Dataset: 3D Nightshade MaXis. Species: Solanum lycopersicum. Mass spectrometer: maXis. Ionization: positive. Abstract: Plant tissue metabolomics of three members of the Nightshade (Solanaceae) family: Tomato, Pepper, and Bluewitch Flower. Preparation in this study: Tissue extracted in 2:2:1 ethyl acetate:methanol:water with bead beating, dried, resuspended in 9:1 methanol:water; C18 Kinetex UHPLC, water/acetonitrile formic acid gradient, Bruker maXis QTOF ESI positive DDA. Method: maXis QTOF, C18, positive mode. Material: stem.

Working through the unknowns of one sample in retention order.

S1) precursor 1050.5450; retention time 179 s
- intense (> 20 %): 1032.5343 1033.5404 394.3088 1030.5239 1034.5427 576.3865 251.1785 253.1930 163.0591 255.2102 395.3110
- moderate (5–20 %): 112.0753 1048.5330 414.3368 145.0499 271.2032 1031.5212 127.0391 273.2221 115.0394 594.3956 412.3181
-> Ion C50H84NO22+, likely [M+H]+ of C50H83NO22; structure open.
Structure candidates for C50H83NO22 [M+H]+, most likely first: 0.10 Lycoperoside H, CC1CNC2C(C)C3C(CC4C5CCC6CC(OC7OC(CO)C(OC8OC(CO)C(O)C(OC9OCC(O)C(O)C9O)C8OC8OC(CO)C(O)C(O)C8O)C(O)C7O)CCC6(C)C5CCC43C)OC2(O)C1 | 0.08 CC1CNC2(OC3CC4C5CCC6CC(OC7OC(CO)C(OC8OC(CO)C(O)C(OC9OCC(O)C(O)C9O)C8OC8OC(CO)C(O)C(O)C8O)C(O)C7O)CCC6(C)C5CCC4(C)C3C2C)C(O)C1 (in silico) | 0.04 CC1CCC2(CC3OC4C5CCC6CC(OC7OC(CO)C(OC8C(CO)OC(O)C(OOC9OC(CO)C(O)C(O)C9O)C8OC8CC(O)C(O)C(O)O8)C(O)C7O)CCC6(C)C5CCC4(C)C3C2C)NC1 | 0.78 not listed
Peak formulas, by exact mass: 1033.5404 C50H83NO21+• | 1032.5343 C50H82NO21+ | 1031.5212 C50H81NO21+• | 414.3368 C27H44NO2+ | 394.3088 C27H40NO+ | 273.2221 C19H29O+ | 255.2102 C19H27+ | 253.1930 C19H25+ | 251.1785 C19H23+ | 163.0591 C6H11O5+ | 145.0499 C6H9O4+ | 127.0391 C6H7O3+ | 115.0394 C5H7O3+ | 112.0753 C6H10NO+

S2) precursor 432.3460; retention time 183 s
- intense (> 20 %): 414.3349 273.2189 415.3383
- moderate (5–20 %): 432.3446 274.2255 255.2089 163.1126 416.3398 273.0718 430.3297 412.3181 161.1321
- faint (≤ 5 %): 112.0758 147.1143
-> Ion C27H46NO3+, likely [M+H]+ of C27H45NO3; structure open. This scan alone may not settle the call.
Structure candidates for C27H45NO3 [M+H]+, most likely first: 0.16 CC1CNC2(OC3CC4C5CCC6CC(O)CCC6(C)C5CCC4(C)C3C2C)C(O)C1 | 0.08 Peimine, CC1CCC2N(C1)CC1C3CC4C(CC(O)C5CC(O)CCC54C)C3CCC1C2(C)O | 0.08 CC1CNC2C(C)C3C(CC4C5CCC6CC(O)CCC6(C)C5CCC43C)OC2(O)C1 | 0.04 CC1CNC2(CC1O)OC1CC3C4CCC5CC(O)CCC5(C)C4CCC3(C)C1C2C | 0.64 not listed
Peak formulas, by exact mass: 432.3446 precursor | 414.3349 C27H44NO2+ | 255.2089 C19H27+ | 161.1321 C12H17+ | 112.0758 C6H10NO+

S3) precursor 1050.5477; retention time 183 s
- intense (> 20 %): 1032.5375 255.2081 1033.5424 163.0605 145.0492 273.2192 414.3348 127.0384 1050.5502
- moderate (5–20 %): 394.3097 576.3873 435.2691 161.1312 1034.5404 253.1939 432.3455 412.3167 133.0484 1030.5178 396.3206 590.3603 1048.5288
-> Ion formula probably C50H84NO22+.
Structure candidates for C50H83NO22 [M+H]+, most likely first: 0.14 Lycoperoside H, CC1CNC2C(C)C3C(CC4C5CCC6CC(OC7OC(CO)C(OC8OC(CO)C(O)C(OC9OCC(O)C(O)C9O)C8OC8OC(CO)C(O)C(O)C8O)C(O)C7O)CCC6(C)C5CCC43C)OC2(O)C1 | 0.12 CC1CCC2(CC3OC4C5CCC6CC(OC7OC(CO)C(OC8C(CO)OC(O)C(OOC9OC(CO)C(O)C(O)C9O)C8OC8CC(O)C(O)C(O)O8)C(O)C7O)CCC6(C)C5CCC4(C)C3C2C)NC1 | 0.08 CC1CNC2(OC3CC4C5CCC6CC(OC7OC(CO)C(OC8OC(CO)C(O)C(OC9OCC(O)C(O)C9O)C8OC8OC(CO)C(O)C(O)C8O)C(O)C7O)CCC6(C)C5CCC4(C)C3C2C)C(O)C1 (in silico) | 0.66 not listed
Peak formulas, by exact mass: 1050.5502 precursor | 1033.5424 C50H83NO21+• | 1032.5375 C50H82NO21+ | 435.2691 C32H35O+ | 432.3455 C27H46NO3+ | 414.3348 C27H44NO2+ | 394.3097 C27H40NO+ | 273.2192 C19H29O+ | 253.1939 C19H25+ | 163.0605 C6H11O5+ | 161.1312 C12H17+ | 145.0492 C6H9O4+ | 133.0484 C5H9O4+ | 127.0384 C6H7O3+

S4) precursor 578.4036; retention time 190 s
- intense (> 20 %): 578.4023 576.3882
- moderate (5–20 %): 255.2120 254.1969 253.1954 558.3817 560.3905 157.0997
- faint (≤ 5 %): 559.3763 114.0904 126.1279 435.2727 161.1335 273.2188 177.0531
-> Ion C33H56NO7+, likely [M+H]+ of C33H55NO7; structure open.

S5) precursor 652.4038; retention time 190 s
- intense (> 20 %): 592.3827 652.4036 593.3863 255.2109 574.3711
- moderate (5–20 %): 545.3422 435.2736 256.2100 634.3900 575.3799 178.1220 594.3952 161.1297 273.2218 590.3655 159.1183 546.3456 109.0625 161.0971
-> Ion C35H58NO10+, likely [M+H]+ of C35H57NO10; structure open.
Structure candidates for C35H57NO10 [M+H]+, most likely first: 0.21 CC(=O)OC1CC(CO)CNC12OC1CC3C4CCC5CC(OC6OC(CO)C(O)C(O)C6O)CCC5(C)C4CCC3(C)C1C2C (in silico) | 0.79 not listed
Peak formulas, by exact mass: 652.4036 precursor | 634.3900 C35H56NO9+ | 594.3952 C33H56NO8+ | 592.3827 C33H54NO8+ | 590.3655 C33H52NO8+ | 575.3799 C30H55O10+ | 574.3711 C33H52NO7+ | 435.2736 C25H39O6+ | 273.2218 C19H29O+ | 255.2109 C19H27+ | 178.1220 C11H16NO+

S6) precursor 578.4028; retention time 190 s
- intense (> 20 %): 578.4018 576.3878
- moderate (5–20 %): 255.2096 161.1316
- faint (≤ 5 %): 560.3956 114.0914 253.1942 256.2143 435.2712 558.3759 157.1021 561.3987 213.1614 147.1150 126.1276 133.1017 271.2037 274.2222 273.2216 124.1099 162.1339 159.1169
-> Ion C33H56NO7+, likely [M+H]+ of C33H55NO7; structure open.

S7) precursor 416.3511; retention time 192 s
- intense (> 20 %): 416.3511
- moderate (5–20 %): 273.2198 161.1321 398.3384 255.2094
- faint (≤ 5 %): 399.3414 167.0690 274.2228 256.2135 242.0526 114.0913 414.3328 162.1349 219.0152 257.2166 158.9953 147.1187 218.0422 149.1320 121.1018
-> [M+H]+ of C27H45NO2; a weak lead is Tomatidine, CC1CCC2(NC1)OC1CC3C4CCC5CC(O)CCC5(C)C4CCC3(C)C1C2C or something close to it. This scan alone may not settle the call.
Structure candidates for C27H45NO2 [M+H]+, most likely first: 0.30 Tomatidine, CC1CCC2(NC1)OC1CC3C4CCC5CC(O)CCC5(C)C4CCC3(C)C1C2C | 0.04 CC1=C(CCC(C)CN)OC2CC3C4CCC5CC(O)CCC5(C)C4CCC3(C)C12 | 0.66 not listed
Peak formulas, by exact mass: 416.3511 precursor | 398.3384 C27H44NO+ | 273.2198 C19H29O+ | 255.2094 C19H27+ | 161.1321 C12H17+ | 149.1320 C11H17+ | 121.1018 C9H13+ | 114.0913 C6H12NO+

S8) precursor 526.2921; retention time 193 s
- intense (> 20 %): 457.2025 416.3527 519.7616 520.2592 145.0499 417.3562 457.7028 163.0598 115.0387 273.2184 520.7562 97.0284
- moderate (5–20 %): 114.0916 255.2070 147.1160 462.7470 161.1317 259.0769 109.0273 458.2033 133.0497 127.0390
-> By mass alone: 161.1317 C12H17+, 147.1160 C11H15+, 115.0387 C5H7O3+, 114.0916 C6H12NO+.

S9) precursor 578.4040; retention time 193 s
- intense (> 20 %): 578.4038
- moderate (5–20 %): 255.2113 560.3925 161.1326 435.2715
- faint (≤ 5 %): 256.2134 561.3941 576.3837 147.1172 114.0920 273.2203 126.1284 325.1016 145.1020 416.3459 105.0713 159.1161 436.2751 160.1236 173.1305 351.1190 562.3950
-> [M+H]+ of C33H55NO7; a weak lead is CC1CCC2(NC1)OC1CC3C4CCC5CC(OC6OC(CO)C(O)C(O)C6O)CCC5(C)C4CCC3(C)C1C2C or something close to it.
Structure candidates for C33H55NO7 [M+H]+, most likely first: 0.70 CC1CCC2(NC1)OC1CC3C4CCC5CC(OC6OC(CO)C(O)C(O)C6O)CCC5(C)C4CCC3(C)C1C2C | 0.30 not listed
Peak formulas, by exact mass: 578.4038 precursor | 560.3925 C33H54NO6+ | 435.2715 C25H39O6+ | 273.2203 C19H29O+ | 255.2113 C19H27+ | 161.1326 C12H17+ | 159.1161 C12H15+ | 147.1172 C11H15+ | 126.1284 C8H16N+ | 114.0920 C6H12NO+

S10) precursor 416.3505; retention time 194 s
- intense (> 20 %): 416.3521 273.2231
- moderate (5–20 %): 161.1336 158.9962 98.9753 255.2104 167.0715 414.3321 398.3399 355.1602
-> Composition C27H46NO2+; not identified further. This scan alone may not settle the call.

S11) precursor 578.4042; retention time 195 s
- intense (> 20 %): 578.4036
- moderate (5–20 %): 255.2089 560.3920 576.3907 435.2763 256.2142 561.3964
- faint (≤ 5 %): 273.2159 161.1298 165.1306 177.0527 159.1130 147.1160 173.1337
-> Composition C33H56NO7+; not identified further. This scan alone may not settle the call.

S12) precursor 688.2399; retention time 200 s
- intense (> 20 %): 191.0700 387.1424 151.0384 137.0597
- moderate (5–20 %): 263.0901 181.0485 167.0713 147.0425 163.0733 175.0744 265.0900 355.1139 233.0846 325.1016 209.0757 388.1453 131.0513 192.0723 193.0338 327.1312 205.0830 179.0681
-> Ion formula probably C34H42NO12S+.
Peak formulas, by exact mass: 355.1139 C24H19OS+ | 233.0846 C10H17O4S+ | 193.0338 C6H9O7+ | 191.0700 C11H11O3+ | 181.0485 C9H9O4+ | 175.0744 C11H11O2+ | 151.0384 C8H7O3+ | 137.0597 C8H9O2+ | 131.0513 C6H11OS+

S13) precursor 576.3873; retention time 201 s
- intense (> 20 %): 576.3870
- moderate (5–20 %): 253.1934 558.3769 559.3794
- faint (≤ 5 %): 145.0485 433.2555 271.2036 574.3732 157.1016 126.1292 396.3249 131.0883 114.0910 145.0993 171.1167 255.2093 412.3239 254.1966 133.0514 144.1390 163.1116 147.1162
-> [M+H]+ of C33H53NO7; a weak lead is 3beta-{O-glucopyranosyloxy}-22alphaN-spirosol-5-ene, CC1CCC2(NC1)OC1CC3C4CC=C5CC(OC6OC(CO)C(O)C(O)C6O)CCC5(C)C4CCC3(C)C1C2C or something close to it.
Structure candidates for C33H53NO7 [M+H]+, most likely first: 0.53 3beta-{O-glucopyranosyloxy}-22alphaN-spirosol-5-ene, CC1CCC2(NC1)OC1CC3C4CC=C5CC(OC6OC(CO)C(O)C(O)C6O)CCC5(C)C4CCC3(C)C1C2C | 0.47 not listed
Peak formulas, by exact mass: 576.3870 precursor | 558.3769 C33H52NO6+ | 433.2555 C25H37O6+ | 396.3249 C27H42NO+ | 271.2036 C19H27O+ | 255.2093 C19H27+ | 253.1934 C19H25+ | 171.1167 C13H15+ | 163.1116 C11H15O+ | 157.1016 C12H13+ | 147.1162 C11H15+ | 145.0485 C6H9O4+ | 144.1390 C8H18NO+ | 133.0514 C8H7NO+• | 114.0910 C6H12NO+

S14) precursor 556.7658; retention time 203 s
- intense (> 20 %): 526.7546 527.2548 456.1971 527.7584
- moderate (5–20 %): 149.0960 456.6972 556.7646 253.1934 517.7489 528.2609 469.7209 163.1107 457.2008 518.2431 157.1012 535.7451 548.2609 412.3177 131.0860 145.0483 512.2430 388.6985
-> Mass differences fit CH2O to 526.7546. By mass alone: 157.1012 C12H13+, 131.0860 C10H11+.

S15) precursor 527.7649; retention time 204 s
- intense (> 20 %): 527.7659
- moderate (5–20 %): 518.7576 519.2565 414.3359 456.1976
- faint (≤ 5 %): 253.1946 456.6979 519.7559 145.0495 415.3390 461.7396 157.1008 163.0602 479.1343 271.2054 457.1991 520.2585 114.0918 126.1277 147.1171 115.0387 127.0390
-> By mass alone: 157.1008 C12H13+, 147.1171 C11H15+, 127.0390 C6H7O3+, 126.1277 C8H16N+, 115.0387 C5H7O3+, 114.0918 C6H12NO+.
